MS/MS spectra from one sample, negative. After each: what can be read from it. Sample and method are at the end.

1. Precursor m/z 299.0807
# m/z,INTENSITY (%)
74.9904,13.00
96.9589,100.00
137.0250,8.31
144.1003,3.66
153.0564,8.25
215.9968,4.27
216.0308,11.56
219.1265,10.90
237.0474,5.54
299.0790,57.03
Ion formula probably C10H19O8S-. The spectrum may be mixed. tR 300 s. Collision energy 40.
Assigned peaks: 299.0790 = precursor; 96.9589 = HO4S-; 74.9904 = C2H3OS-

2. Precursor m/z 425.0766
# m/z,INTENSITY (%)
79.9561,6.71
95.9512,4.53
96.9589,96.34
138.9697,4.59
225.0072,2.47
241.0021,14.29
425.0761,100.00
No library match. Candidate ion formulas, none certain: C16H17N4O8S- (97% of fragment height). tR 300 s. Collision energy 40.

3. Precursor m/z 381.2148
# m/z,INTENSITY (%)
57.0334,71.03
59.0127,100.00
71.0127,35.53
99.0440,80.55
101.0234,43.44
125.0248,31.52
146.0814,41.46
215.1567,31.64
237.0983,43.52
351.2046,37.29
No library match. Candidate ion formulas, none certain: C18H29N4O5- (69% of fragment height). The spectrum may be mixed. tR 300 s. Collision energy 40.

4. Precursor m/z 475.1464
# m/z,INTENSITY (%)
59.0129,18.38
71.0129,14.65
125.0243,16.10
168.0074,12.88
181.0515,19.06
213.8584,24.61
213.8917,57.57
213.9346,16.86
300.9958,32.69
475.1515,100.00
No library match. Formula: undetermined. tR 300 s. Collision energy 40.

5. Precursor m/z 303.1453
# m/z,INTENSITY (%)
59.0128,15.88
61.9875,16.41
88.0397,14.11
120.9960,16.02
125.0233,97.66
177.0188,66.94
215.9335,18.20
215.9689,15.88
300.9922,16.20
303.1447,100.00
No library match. Formula: undetermined. The spectrum may be mixed. tR 301 s. Collision energy 40.

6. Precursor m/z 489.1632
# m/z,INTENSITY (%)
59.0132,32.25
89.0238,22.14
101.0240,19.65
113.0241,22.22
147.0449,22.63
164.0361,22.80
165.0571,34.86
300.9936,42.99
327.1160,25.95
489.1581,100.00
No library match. Formula: undetermined. Precursor loses C12H20O10 to 165.0571. tR 301 s. Collision energy 40.

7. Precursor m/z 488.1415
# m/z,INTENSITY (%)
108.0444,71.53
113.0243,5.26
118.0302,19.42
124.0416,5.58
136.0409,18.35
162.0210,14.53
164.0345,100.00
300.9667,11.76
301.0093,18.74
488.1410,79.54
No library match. Formula: undetermined. Precursor loses C12H20O10 to 164.0345. tR 302 s. Collision energy 40.

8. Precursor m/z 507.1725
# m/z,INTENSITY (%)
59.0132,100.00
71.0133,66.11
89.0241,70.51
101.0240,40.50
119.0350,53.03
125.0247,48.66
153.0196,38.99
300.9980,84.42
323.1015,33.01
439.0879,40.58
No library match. Formula: undetermined. tR 302 s. Collision energy 40.

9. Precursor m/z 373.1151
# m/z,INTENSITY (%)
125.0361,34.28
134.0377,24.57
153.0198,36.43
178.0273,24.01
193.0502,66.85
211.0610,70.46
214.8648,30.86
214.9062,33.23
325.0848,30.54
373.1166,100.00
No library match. Formula: undetermined. Precursor loses C6H10O5 to 211.0610, C6H12O6 to 193.0502. The spectrum may be mixed. tR 302 s. Collision energy 40.

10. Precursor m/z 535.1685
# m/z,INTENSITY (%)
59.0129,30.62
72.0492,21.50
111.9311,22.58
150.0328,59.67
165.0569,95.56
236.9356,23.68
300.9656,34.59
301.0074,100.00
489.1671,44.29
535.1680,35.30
Ion formula probably C22H31O15-. A better scan would help confirm this. tR 303 s. Collision energy 40.

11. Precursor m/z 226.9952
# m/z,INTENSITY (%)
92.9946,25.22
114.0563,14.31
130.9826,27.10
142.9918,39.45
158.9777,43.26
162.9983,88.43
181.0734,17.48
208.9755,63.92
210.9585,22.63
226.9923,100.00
Composition C5H2F7O2-; not identified further. The spectrum may be mixed. tR 303 s. Collision energy 40.

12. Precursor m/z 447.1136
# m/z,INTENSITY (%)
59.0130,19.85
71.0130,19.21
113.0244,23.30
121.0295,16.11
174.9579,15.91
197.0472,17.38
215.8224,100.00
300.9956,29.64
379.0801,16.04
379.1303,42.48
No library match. Formula: undetermined. tR 303 s. Collision energy 40.

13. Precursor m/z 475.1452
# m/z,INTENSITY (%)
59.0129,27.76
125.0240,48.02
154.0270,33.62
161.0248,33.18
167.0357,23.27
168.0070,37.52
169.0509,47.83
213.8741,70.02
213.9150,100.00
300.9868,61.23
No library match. Formula: undetermined. tR 303 s. Collision energy 40.

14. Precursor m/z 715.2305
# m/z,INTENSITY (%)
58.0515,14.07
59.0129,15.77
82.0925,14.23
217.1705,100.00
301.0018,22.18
Ion formula probably C28H43O21-. This ion alone may not settle the call. Much of the strong signal is not assigned to this ion. tR 304 s. Collision energy 40.

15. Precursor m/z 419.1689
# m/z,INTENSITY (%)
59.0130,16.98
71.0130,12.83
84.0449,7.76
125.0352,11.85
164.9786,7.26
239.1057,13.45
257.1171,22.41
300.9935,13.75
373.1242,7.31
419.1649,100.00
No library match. Formula: undetermined. Precursor loses C2H6O to 373.1242. tR 304 s. Collision energy 40.

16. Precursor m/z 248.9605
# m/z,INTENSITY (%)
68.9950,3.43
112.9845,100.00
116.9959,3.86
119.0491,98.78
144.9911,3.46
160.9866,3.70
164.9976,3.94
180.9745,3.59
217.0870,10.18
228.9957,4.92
Likely salt cluster ion: C4H4O8Na3-. The spectrum may be mixed. tR 304 s. Collision energy 40.

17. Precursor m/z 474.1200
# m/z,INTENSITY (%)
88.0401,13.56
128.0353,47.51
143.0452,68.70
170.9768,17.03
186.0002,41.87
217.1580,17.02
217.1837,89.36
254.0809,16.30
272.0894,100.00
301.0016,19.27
Ion formula probably C18H24N3O10S-. tR 304 s. Collision energy 40.
Assigned peaks: 272.0894 = C7H18N3O6S-; 254.0809 = C15H12NO3-; 217.1580 = C15H21O-; 170.9768 = C2H3O9-; 143.0452 = C5H7N2O3-; 128.0353 = C5H6NO3-; 88.0401 = C3H6NO2-
Ranked candidates for C18H25N3O10S [M-H]-: NC(CCC(=O)NC(CSc1cc(CCOO)cc(O)c1O)C(=O)NCC(=O)O)C(=O)O (in silico) 14%; not listed 86%

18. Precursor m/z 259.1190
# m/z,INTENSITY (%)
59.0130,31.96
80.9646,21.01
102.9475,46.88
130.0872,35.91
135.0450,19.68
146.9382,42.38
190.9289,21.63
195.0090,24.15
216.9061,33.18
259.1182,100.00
Ion formula probably C12H19O6-. A better scan would help confirm this. Much of the strong signal is not assigned to this ion. The spectrum may be mixed. tR 304 s. Collision energy 40.

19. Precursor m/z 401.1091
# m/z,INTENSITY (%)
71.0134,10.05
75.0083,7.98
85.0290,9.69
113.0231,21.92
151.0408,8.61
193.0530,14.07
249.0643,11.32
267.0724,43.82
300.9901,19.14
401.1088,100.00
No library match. Formula: undetermined. tR 305 s. Collision energy 40.

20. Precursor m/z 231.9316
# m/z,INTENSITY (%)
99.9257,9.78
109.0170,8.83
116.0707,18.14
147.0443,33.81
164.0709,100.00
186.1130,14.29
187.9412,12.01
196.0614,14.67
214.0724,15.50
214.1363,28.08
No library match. Formula: undetermined. The spectrum may be mixed. tR 305 s. Collision energy 40.

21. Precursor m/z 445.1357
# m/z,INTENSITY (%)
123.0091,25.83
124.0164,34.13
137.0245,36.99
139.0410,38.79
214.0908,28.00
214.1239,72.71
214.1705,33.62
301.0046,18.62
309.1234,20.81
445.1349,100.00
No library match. Formula: undetermined. tR 305 s. Collision energy 40.

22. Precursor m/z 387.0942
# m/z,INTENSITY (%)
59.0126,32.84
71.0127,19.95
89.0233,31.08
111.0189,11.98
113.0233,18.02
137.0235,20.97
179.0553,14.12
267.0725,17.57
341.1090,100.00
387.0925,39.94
Ion formula probably C16H19O11-. The spectrum may be mixed. tR 305 s. Collision energy 40.
Assigned peaks: 387.0925 = precursor; 179.0553 = C6H11O6-; 137.0235 = C7H5O3-; 113.0233 = C5H5O3-; 89.0233 = C3H5O3-; 71.0127 = C3H3O2-; 59.0126 = C2H3O2-

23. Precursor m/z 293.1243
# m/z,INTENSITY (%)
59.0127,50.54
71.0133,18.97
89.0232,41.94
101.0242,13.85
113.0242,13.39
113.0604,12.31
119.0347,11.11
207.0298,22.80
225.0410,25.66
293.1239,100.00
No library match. Formula: undetermined. Precursor loses C6H12O6 to 113.0604. tR 306 s. Collision energy 40.

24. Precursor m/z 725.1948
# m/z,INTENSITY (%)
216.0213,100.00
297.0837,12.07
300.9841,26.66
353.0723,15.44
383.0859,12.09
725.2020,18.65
Ion formula probably C32H37O19-. A better scan would help confirm this. tR 306 s. Collision energy 40.

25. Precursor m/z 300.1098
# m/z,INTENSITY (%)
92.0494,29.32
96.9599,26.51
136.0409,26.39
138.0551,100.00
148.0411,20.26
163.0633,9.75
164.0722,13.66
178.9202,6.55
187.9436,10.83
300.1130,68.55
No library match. Formula: undetermined. Precursor loses C6H10O5 to 138.0551. tR 306 s. Collision energy 40.

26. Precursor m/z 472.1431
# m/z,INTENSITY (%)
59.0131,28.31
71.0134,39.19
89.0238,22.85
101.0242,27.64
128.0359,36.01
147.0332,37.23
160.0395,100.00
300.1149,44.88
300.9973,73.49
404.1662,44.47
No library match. Formula: undetermined. tR 307 s. Collision energy 40.

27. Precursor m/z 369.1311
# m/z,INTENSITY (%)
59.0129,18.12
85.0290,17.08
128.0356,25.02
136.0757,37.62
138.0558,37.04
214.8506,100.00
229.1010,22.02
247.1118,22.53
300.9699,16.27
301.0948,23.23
Ion formula probably C16H21N2O8-. This ion alone may not settle the call. tR 307 s. Collision energy 40.

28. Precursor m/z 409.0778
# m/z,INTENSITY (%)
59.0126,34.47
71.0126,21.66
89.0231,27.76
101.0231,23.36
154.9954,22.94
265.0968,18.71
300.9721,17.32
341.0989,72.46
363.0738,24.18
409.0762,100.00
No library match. Formula: undetermined. tR 307 s. Collision energy 40.

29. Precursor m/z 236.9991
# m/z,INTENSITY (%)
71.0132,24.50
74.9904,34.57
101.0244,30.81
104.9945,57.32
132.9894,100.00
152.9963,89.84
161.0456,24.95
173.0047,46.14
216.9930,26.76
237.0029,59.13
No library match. Formula: undetermined. The spectrum may be mixed. tR 307 s. Collision energy 40.

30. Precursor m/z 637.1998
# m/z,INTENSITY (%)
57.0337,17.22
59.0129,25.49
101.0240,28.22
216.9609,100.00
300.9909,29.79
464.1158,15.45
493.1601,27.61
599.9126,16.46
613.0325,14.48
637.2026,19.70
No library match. Candidate ion formulas, none certain: C27H33N4O14- (84% of fragment height). tR 308 s. Collision energy 40.

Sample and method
Organism: Triticum aestivum
Instrument: Thermo Q Exactive HF-X Orbitrap
Preparation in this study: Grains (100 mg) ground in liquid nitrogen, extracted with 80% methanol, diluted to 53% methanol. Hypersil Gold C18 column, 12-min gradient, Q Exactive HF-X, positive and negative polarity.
Strain: Zhengmai 7698
Method: negative polarity, C18
Extract: 80% methanol
Material: grain
Run details: cultivar: ZM7698
Study: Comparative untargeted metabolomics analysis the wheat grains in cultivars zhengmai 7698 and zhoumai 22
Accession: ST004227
